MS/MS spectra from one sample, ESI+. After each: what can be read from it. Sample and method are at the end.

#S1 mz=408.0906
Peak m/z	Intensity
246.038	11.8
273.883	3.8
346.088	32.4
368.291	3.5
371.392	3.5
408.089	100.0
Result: Losses from the precursor: C6H10O5 to 246.038. No confident formula. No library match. Observed at 115 s.

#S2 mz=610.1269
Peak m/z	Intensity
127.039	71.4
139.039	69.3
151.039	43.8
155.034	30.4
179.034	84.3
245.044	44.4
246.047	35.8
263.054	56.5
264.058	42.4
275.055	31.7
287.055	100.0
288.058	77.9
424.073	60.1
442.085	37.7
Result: C30H25O14+; most likely C30H24O14 as [M+H]+. No structure assigned. The selected precursor is its M+1 isotope peak. Observed at 117 s.

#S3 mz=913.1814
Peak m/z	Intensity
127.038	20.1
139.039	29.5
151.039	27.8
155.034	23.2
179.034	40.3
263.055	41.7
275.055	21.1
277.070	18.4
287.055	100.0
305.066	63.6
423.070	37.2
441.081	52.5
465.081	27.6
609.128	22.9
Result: Low-mass fragments fit 155.034 C7H7O4+, 139.039 C7H7O3+, 127.038 C6H7O3+. No confident formula. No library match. Observed at 117 s.

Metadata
Organism: Podocarpus macrophyllus
Instrument: Orbitrap Fusion
Study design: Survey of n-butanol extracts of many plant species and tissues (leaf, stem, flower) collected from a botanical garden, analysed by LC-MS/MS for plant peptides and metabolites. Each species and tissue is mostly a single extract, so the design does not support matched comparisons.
Material: flower
Setting: botanical garden, adult live plants
Dataset: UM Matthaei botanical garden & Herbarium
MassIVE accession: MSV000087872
